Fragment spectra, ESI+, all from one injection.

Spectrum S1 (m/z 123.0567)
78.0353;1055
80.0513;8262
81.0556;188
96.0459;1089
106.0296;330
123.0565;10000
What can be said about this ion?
Likely Nicotinamide, NC(=O)c1cccnc1 (C6H6N2O, [M+H]+). Likely class: Pyridines and derivatives. A better scan would help confirm this. Confidence 0.73. Retention 109 s.
Assigned peaks: 78.0353 C5H4N+ loss of CH3NO; 80.0513 C5H6N+ loss of HNCO; 96.0459 C5H6NO+ loss of HCN; 123.0565 C6H7N2O+ (precursor)
Candidates for C6H6N2O [M+H]+, with the chance of each: 73% Nicotinamide, NC(=O)c1cccnc1; 27% none of these

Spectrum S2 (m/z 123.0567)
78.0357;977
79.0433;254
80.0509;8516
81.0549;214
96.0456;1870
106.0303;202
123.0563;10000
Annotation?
[M+H]+ of C6H6N2O; best candidate, uncertain: Nicotinamide, NC(=O)c1cccnc1. A better scan would help confirm this. Confidence 0.59. Retention 115 s.
Assigned peaks: 78.0357 C5H4N+ loss of CH3NO; 80.0509 C5H6N+ loss of HNCO; 96.0456 C5H6NO+ loss of HCN; 123.0563 C6H7N2O+ (precursor)
Candidates for C6H6N2O [M+H]+, with the chance of each: 59% Nicotinamide, NC(=O)c1cccnc1; 41% none of these

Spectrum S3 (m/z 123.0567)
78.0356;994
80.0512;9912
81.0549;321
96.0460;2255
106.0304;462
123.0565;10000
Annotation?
Likely Nicotinamide, NC(=O)c1cccnc1 (C6H6N2O, [M+H]+). A better scan would help confirm this. Confidence 0.72. Retention 122 s.
Assigned peaks: 78.0356 C5H4N+ loss of CH3NO; 80.0512 C5H6N+ loss of HNCO; 96.0460 C5H6NO+ loss of HCN; 106.0304 C6H4NO+ loss of NH3; 123.0565 C6H7N2O+ (precursor)
Candidates for C6H6N2O [M+H]+, with the chance of each: 72% Nicotinamide, NC(=O)c1cccnc1; 28% none of these

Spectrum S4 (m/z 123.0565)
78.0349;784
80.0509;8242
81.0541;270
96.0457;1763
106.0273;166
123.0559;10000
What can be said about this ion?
[M+H]+ of C6H6N2O; best candidate, uncertain: Nicotinamide, NC(=O)c1cccnc1. A better scan would help confirm this. Confidence 0.69. Retention 123 s.
Assigned peaks: 78.0349 C5H4N+ loss of CH3NO; 80.0509 C5H6N+ loss of HNCO; 96.0457 C5H6NO+ loss of HCN; 123.0559 C6H7N2O+ (precursor)
Candidates for C6H6N2O [M+H]+, with the chance of each: 69% Nicotinamide, NC(=O)c1cccnc1; 31% none of these

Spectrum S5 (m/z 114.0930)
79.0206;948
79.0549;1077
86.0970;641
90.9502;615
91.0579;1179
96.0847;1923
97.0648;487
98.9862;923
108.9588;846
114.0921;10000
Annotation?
Likely formula C6H11NO ([M+H]+, ion C6H12NO+). Retention 127 s.

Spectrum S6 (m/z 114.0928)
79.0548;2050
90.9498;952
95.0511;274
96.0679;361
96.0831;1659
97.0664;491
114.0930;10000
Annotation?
[M+H]+ of C6H11NO; best candidate, uncertain: Caprolactam, OC1=NCCCCC1. Confidence 0.68. Retention 129 s.
Assigned peaks: 79.0548 C6H7+ loss of H2O + NH3; 96.0831 C6H10N+ loss of H2O; 97.0664 C6H9O+ loss of NH3; 114.0930 C6H12NO+ (precursor)
Candidates for C6H11NO [M+H]+, with the chance of each: 68% Caprolactam, OC1=NCCCCC1; 4% Cyclohexanone oxime, ON=C1CCCCC1; 28% none of these

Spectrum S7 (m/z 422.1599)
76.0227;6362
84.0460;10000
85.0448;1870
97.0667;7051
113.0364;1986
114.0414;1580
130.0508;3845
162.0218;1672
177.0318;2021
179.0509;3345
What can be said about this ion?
Likely formula C16H27N3O8S ([M+H]+, ion C16H28N3O8S+). Likely class: Carboxylic acids and derivatives. Confidence 0.74. Retention 130 s.
Assigned peaks: 76.0227 C2H6NS+; 84.0460 C4H6NO+; 97.0667 C6H9O+; 113.0364 C4H5N2O2+; 130.0508 C5H8NO3+; 177.0318 C8H5N2O3+

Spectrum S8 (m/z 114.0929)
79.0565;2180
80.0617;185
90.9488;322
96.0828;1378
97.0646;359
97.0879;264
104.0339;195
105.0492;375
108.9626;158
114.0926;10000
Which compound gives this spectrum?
Neutral losses: H2O to 96.0828, H2O + NH3 to 79.0565. By mass alone: 96.0828 C6H10N+. Retention 130 s.

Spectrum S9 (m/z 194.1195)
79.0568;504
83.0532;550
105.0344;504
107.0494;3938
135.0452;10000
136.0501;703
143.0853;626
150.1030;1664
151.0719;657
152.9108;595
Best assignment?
Composition C11H16NO2+; not identified further. A better scan would help confirm this. Confidence 0.97. Retention 132 s.
Assigned peaks: 105.0344 C7H5O+ loss of C4H11NO; 107.0494 C7H7O+ loss of C4H9NO; 135.0452 C8H7O2+ loss of C3H9N

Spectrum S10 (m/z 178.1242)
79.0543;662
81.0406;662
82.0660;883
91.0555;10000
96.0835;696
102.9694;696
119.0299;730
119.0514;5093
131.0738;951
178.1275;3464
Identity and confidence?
Composition C11H16NO+; not identified further. A better scan would help confirm this. Confidence 0.96. Retention 133 s.
Assigned peaks: 79.0543 C6H7+ loss of C5H9NO; 82.0660 C5H8N+ loss of C6H8O; 91.0555 C7H7+ loss of C4H9NO; 119.0514 C8H7O+ loss of C3H9N

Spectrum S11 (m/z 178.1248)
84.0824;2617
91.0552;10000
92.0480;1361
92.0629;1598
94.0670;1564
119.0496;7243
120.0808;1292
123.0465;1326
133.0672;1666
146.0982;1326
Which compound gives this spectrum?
Likely formula C11H15NO ([M+H]+, ion C11H16NO+). A better scan would help confirm this. Confidence 0.71. Retention 134 s.
Assigned peaks: 84.0824 C5H10N+ loss of C6H6O; 91.0552 C7H7+ loss of C4H9NO; 94.0670 C6H8N+ loss of C5H8O; 119.0496 C8H7O+ loss of C3H9N; 120.0808 C8H10N+ loss of C3H6O; 133.0672 C9H9O+ loss of C2H7N; 146.0982 C10H12N+ loss of CH4O

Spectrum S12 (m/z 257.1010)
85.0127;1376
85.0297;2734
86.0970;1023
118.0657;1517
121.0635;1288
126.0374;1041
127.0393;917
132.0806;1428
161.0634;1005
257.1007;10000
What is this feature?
Tentative composition C11H14N4NaO2+. This ion alone may not settle the call. Confidence 0.86. Retention 140 s.
Assigned peaks: 85.0297 C4H5O2+ loss of C7H9N4Na; 86.0970 C5H12N+ loss of C6H2N3NaO2; 118.0657 C8H8N+ loss of C3H6N3NaO2; 121.0635 C6H10NaO+ loss of C5H4N4O; 257.1007 C11H14N4NaO2+ (precursor)

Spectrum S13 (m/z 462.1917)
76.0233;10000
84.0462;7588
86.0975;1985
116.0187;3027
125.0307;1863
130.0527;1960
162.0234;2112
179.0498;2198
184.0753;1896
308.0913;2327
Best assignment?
Tentative composition C19H32N3O8S+. Likely class: Carboxylic acids and derivatives. Confidence 0.76. Retention 142 s.
Assigned peaks: 76.0233 C2H6NS+; 84.0462 C4H6NO+; 86.0975 C5H12N+; 116.0187 C4H6NOS+; 130.0527 C5H8NO3+; 162.0234 C5H8NO3S+; 308.0913 C10H18N3O6S+ loss of C9H14O2

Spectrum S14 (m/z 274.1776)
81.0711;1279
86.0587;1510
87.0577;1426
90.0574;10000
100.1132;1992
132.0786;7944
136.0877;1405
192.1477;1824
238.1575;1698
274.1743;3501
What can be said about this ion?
Tentative composition C12H24N3O4+. A better scan would help confirm this. Confidence 0.77. Retention 143 s.
Assigned peaks: 81.0711 C6H9+ loss of C6H15N3O4; 87.0577 C3H7N2O+ loss of C9H17NO3; 90.0574 C3H8NO2+ loss of C9H16N2O2; 100.1132 C6H14N+ loss of C6H10N2O4; 132.0786 C4H10N3O2+ loss of C8H14O2; 136.0877 C7H10N3+ loss of C5H14O4; 238.1575 C12H20N3O2+ loss of 2 H2O

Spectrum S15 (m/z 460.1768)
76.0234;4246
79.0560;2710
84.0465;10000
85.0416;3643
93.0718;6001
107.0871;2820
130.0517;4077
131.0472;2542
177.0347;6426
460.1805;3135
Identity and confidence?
Tentative composition C19H30N3O8S+. Confidence 0.61. Retention 146 s.
Assigned peaks: 76.0234 C2H6NS+; 79.0560 C6H7+; 84.0465 C4H6NO+; 85.0416 C3H5N2O+; 93.0718 C7H9+; 107.0871 C8H11+; 130.0517 C5H8NO3+; 131.0472 C4H7N2O3+; 460.1805 C19H30N3O8S+ (precursor)
Candidates for C19H29N3O8S [M+H]+, with the chance of each: 10% CCC=CC=CC(CC(=O)O)SCC(NC(=O)CCC(N)C(=O)O)C(=O)NCC(=O)O (in silico); 90% none of these

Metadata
Sample origin: Mus musculus
Instrument: maXis
Study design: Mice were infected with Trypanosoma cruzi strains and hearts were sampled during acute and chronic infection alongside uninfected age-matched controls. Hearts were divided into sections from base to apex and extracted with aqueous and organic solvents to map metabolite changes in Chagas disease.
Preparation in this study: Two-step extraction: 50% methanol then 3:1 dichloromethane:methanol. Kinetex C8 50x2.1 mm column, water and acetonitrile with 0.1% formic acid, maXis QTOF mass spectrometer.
Health: uninfected control
Material: heart tissue
Project: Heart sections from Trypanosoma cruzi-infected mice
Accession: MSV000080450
